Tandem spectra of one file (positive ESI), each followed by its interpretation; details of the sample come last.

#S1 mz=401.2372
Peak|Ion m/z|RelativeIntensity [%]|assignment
1|89.0610|15|C4H9O2+
2|101.0615|6|C5H9O2+
3|133.0862|26|C6H13O3+
4|177.1100|16|
5|189.1140|10|C9H17O4+
6|195.1206|14|C8H19O5+
7|221.1376|5|C10H21O5+ loss of C7H16O5
8|239.1474|13|C10H23O6+ loss of C7H14O4
9|399.1793|6|
10|401.2389|100|C17H37O10+ precursor
ID: Ion C17H37O10+, likely [M+H]+ of C17H36O10; structure open. Retention time: 144 s.
Candidates for C17H36O10 [M+H]+, with the chance of each: COC(O)COCCOCCOCCOCCOCCOCCOCCO: 0.22; OCCOCCOCCOCC(CO)(COCCO)COCCOCCO: 0.20; OCCOCCOCC(COCCO)(COCCO)COCCOCCO: 0.12; not listed: 0.46

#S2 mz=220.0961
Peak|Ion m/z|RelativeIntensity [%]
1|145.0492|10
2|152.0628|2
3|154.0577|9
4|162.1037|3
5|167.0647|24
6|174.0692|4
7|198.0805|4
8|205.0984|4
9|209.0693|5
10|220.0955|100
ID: Tentative composition C12H14NO3+. A better scan would help confirm this. Retention time: 144 s.

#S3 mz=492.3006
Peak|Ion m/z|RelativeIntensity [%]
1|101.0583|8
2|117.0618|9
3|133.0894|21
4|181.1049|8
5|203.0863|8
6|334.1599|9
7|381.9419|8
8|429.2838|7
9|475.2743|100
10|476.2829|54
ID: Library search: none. No confident formula. Neutral losses: NH3 to 475.2743. Retention time: 146 s.

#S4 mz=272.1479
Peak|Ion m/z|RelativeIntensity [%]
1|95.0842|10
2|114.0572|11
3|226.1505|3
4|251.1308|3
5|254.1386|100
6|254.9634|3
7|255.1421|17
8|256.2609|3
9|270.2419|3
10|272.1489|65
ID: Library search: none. Tentative formulas, best first: C13H22NO5+ 0.76. If right, neutral C13H21NO5, [M+H]+. If C13H22NO5+: fragment formulas: 254.1386 C13H20NO4+, 95.0842 C7H11+. Neutral losses: H2O to 254.1386. Retention time: 151 s.

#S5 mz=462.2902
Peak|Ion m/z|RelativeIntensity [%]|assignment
1|133.0880|29|
2|145.0854|11|C7H13O3+
3|189.1082|14|
4|215.1265|11|C11H19O4+
5|250.0726|15|
6|337.8327|10|
7|394.1201|12|
8|445.2628|100|C19H41O11+ loss of NH3
9|446.2742|17|
10|446.8577|12|
ID: Tentative composition C19H44NO11+. Class: Glycerolipids. A better scan would help confirm this. Retention time: 153 s.

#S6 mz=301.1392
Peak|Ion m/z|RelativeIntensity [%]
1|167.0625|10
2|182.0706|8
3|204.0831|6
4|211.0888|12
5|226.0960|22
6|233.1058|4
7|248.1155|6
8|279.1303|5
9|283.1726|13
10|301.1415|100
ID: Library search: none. No confident formula. Retention time: 157 s.

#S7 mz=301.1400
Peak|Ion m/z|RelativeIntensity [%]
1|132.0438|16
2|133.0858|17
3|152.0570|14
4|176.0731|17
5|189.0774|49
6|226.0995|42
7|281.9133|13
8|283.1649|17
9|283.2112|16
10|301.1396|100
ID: Tentative composition C16H22NaO4+. This ion alone may not settle the call. Much of the strong signal is not assigned to this ion. Retention time: 159 s.

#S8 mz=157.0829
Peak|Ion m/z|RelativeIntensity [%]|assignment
1|95.0814|8|
2|96.9272|1|
3|98.9572|6|
4|134.0473|4|
5|139.0733|5|C6H12NaO2+ loss of H2O
6|157.0832|100|C6H14NaO3+ precursor
ID: Tentative composition C6H14NaO3+. A better scan would help confirm this. Retention time: 160 s.

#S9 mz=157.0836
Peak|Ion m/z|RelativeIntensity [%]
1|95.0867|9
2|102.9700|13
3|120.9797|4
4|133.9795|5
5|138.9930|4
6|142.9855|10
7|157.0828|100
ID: Tentative composition C6H14NaO3+. A better scan would help confirm this. Retention time: 161 s.

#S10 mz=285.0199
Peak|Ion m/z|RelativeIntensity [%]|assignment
1|92.0483|6|C6H6N+ (piece *c1ccc(N)cc1)
2|101.0589|4|
3|108.0438|14|C6H6NO+ loss of C4H4ClN3OS
4|130.0147|7|
5|156.0122|100|C6H6NO2S+ (piece *S(=O)(=O)c1ccc(N)cc1)
6|157.0226|8|
7|167.0682|3|
8|185.0123|4|
9|268.1168|3|
10|285.0208|80|C10H10ClN4O2S+ precursor
ID: [M+H]+ of C10H9ClN4O2S, probably Sulfachloropyridazine, Nc1ccc(S(=O)(=O)Nc2ccc(Cl)nn2)cc1. Class: Benzene and substituted derivatives. Retention time: 164 s.
Candidates for C10H9ClN4O2S [M+H]+, with the chance of each: Sulfachloropyridazine, Nc1ccc(S(=O)(=O)Nc2ccc(Cl)nn2)cc1: 0.87; Sulfaclozine, Nc1ccc(S(=O)(=O)Nc2cncc(Cl)n2)cc1: 0.04; not listed: 0.09

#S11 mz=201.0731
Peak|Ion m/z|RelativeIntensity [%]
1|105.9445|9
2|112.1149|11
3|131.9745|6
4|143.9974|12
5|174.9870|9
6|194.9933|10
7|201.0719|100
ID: Reads as inorganic or metal-containing ion. A better scan would help confirm this. Retention time: 166 s.

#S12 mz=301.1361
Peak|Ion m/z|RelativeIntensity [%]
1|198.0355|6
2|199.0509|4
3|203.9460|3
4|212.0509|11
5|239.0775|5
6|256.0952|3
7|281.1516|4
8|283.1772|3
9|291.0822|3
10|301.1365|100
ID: Tentative composition C17H21N2OS+. Retention time: 170 s.

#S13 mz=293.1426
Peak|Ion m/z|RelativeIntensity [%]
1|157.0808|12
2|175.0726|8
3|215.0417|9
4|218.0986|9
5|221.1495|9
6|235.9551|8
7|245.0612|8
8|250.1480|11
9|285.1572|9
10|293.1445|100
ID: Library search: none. No confident formula. Retention time: 174 s.

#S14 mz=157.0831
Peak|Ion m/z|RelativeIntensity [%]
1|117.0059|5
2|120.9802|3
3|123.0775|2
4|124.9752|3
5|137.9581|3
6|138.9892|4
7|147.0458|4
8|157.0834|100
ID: Reads as inorganic or metal-containing ion. A better scan would help confirm this. Retention time: 177 s.

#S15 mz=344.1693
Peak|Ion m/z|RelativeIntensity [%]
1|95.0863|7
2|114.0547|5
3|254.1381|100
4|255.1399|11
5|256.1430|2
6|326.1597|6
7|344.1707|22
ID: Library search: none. No confident formula. By mass alone: 95.0863 C7H11+. Retention time: 178 s.

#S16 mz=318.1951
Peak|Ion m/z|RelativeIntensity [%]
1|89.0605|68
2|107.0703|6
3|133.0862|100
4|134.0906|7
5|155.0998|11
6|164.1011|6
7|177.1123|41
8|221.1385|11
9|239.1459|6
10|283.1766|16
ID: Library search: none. No confident formula. By mass alone: 89.0605 C4H9O2+. Often a marker: 89.0605 (polyethylene glycol unit); isomers are possible. Retention time: 181 s.

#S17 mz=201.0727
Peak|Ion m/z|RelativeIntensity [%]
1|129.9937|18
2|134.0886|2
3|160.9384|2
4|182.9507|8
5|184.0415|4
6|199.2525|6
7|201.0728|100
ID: Reads as inorganic or metal-containing ion. A better scan would help confirm this. Retention time: 188 s.

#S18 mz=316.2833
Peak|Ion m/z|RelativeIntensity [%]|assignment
1|213.8773|9|
2|214.2150|11|C13H28NO+ loss of C5H10O2
3|224.2008|9|
4|250.2505|16|C17H32N+ loss of CH6O3
5|260.2401|20|
6|277.1479|8|
7|280.2630|100|C18H34NO+ loss of 2 H2O
8|281.2579|31|
9|298.2769|33|C18H36NO2+ loss of H2O
10|316.2827|38|C18H38NO3+ precursor
ID: Tentative composition C18H38NO3+. Retention time: 286 s.

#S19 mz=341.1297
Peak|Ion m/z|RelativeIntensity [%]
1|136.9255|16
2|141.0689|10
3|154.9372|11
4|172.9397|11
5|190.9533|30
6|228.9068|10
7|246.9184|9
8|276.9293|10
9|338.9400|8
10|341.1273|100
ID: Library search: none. No confident formula. Retention time: 327 s.

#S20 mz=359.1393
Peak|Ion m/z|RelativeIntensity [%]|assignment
1|154.9329|21|
2|190.9512|37|
3|253.9088|9|
4|269.9164|10|
5|305.1089|17|C22H13N2+ loss of 3 H2O
6|341.1306|100|C22H17N2O2+ loss of H2O
7|342.1309|27|
8|343.1249|10|
9|357.2893|14|
10|359.1396|67|C22H19N2O3+ precursor
ID: Tentative composition C22H19N2O3+. This ion alone may not settle the call. Retention time: 328 s.

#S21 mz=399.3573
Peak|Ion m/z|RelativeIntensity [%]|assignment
1|262.2459|4|
2|272.8831|4|
3|274.8842|5|
4|296.2956|100|C19H38NO+ loss of C4H9NO2
5|297.2964|12|
6|303.1645|5|
7|320.1979|3|
8|372.3779|3|
9|397.1617|4|
10|399.3588|11|C23H47N2O3+ precursor
ID: Likely pendecamaine, CCCCCCCCCCCCCCCC(=O)NCCC[N+](C)(C)CC(=O)[O-] or a close isomer (C23H46N2O3, [M+H]+). A better scan would help confirm this. Retention time: 351 s.
Candidates for C23H46N2O3 [M+H]+, with the chance of each: pendecamaine, CCCCCCCCCCCCCCCC(=O)NCCC[N+](C)(C)CC(=O)[O-]: 0.76; not listed: 0.24

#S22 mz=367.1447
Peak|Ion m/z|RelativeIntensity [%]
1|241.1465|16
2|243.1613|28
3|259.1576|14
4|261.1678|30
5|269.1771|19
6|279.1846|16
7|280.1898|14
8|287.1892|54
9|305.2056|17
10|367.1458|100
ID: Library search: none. Tentative formulas, best first: C16H23N4O4S+ 0.17. Neutral losses: SO3 to 287.1892. Retention time: 351 s.

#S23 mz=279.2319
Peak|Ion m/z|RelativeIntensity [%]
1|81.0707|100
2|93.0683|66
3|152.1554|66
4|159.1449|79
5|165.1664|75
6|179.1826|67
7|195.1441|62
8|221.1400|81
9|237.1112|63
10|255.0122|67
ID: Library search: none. No confident formula. By mass alone: 81.0707 C6H9+. Retention time: 355 s.

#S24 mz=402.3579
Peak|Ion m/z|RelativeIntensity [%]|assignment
1|283.2616|100|C18H35O2+ loss of C5H13NO2
2|284.2682|29|
3|290.8964|7|
4|315.8363|8|
5|319.2870|8|
6|320.2883|7|
7|372.8678|5|
8|400.2588|6|
9|400.3370|35|
10|402.3597|71|C23H48NO4+ precursor
ID: [M]+ of C23H48NO4; a weak lead is 2-hexadecanoyloxyethyl-bis(2-hydroxyethyl)-methylazanium, CCCCCCCCCCCCCCCC(=O)OCC[N+](C)(CCO)CCO or something close to it. A better scan would help confirm this. Retention time: 365 s.
Candidates, with the chance of each: 2-hexadecanoyloxyethyl-bis(2-hydroxyethyl)-methylazanium, CCCCCCCCCCCCCCCC(=O)OCC[N+](C)(CCO)CCO as [M]+: 0.64; 2-[2-[2-(methylamino)ethoxy]ethoxy]ethyl hexadecanoate, CCCCCCCCCCCCCCCC(=O)OCCOCCOCCNC as [M+H]+: 0.03; not listed: 0.33

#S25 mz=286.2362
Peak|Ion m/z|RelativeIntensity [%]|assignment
1|76.0410|100|C2H6NO2+
2|97.0986|11|
3|166.9892|17|
4|211.2079|30|C14H27O+ loss of C2H5NO2
5|224.0176|11|
6|231.9150|10|
7|241.0378|13|
8|248.9006|10|
9|268.2391|16|
10|286.2336|31|
ID: [M+H]+ of C16H31NO3; a weak lead is Gly-C14:0, CCCCCCCCCCCCCC(=O)NCC(=O)O or something close to it. Class: Carboxylic acids and derivatives. A better scan would help confirm this. Retention time: 367 s.
Candidates for C16H31NO3 [M+H]+, with the chance of each: Gly-C14:0, CCCCCCCCCCCCCC(=O)NCC(=O)O: 0.27; not listed: 0.73

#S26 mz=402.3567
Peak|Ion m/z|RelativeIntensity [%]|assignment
1|103.0704|5|
2|239.2488|6|
3|283.2635|100|C18H35O2+ loss of C5H13NO2
4|284.2686|13|
5|319.2784|5|
6|341.2730|6|
7|365.1476|5|
8|382.8015|6|
9|400.3415|52|
10|402.3621|70|C23H48NO4+ precursor
ID: [M]+ of C23H48NO4; a weak lead is 2-hexadecanoyloxyethyl-bis(2-hydroxyethyl)-methylazanium, CCCCCCCCCCCCCCCC(=O)OCC[N+](C)(CCO)CCO or something close to it. A better scan would help confirm this. Retention time: 367 s.
Candidates, with the chance of each: 2-hexadecanoyloxyethyl-bis(2-hydroxyethyl)-methylazanium, CCCCCCCCCCCCCCCC(=O)OCC[N+](C)(CCO)CCO as [M]+: 0.64; 2-[2-[2-(methylamino)ethoxy]ethoxy]ethyl hexadecanoate, CCCCCCCCCCCCCCCC(=O)OCCOCCOCCNC as [M+H]+: 0.03; not listed: 0.33

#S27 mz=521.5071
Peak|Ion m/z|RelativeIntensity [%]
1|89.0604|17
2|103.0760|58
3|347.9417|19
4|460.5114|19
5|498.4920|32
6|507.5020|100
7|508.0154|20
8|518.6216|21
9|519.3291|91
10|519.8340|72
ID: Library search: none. No confident formula. By mass alone: 89.0604 C4H9O2+. Often a marker: 89.0604 (polyethylene glycol unit); isomers are possible. Retention time: 367 s.

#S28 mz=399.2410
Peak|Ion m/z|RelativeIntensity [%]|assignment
1|143.0121|12|
2|151.0955|83|C6H15O4+
3|187.0596|13|
4|239.2431|13|
5|257.2426|16|
6|319.2823|100|C18H39O4+ loss of SO3
7|320.2829|21|
8|324.1816|13|
9|341.2841|12|
10|381.1608|15|
ID: Tentative composition C18H39O7S+. Retention time: 368 s.
Candidates for C18H38O7S [M+H]+, with the chance of each: 2-[2-(2-dodecoxyethoxy)ethoxy]ethyl hydrogen sulfate, CCCCCCCCCCCCOCCOCCOCCOS(=O)(=O)O: 0.45; not listed: 0.55

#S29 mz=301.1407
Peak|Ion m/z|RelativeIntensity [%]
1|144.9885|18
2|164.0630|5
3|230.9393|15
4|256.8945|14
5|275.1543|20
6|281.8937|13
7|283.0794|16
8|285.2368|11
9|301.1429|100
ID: Tentative composition C16H22NaO4+. This ion alone may not settle the call. Retention time: 375 s.

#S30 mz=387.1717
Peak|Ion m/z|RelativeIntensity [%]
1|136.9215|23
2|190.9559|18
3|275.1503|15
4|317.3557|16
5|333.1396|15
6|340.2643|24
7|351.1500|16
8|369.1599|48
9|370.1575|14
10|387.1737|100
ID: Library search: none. No confident formula. Neutral losses: H2O to 369.1599, 2 H2O to 351.1500, 3 H2O to 333.1396. Retention time: 375 s.

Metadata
Source: Homo sapiens
Mass spectrometer: maXis
Preparation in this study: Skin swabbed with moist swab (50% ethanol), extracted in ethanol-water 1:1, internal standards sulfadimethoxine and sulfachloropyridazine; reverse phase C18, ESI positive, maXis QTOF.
Extract: ethanol-water 1:1
Material: facial skin swab
Method: C18 reverse phase, ESI positive, maXis
Clinical group: healthy
Project: Shiseido skin samples
Keywords: skin, beauty products
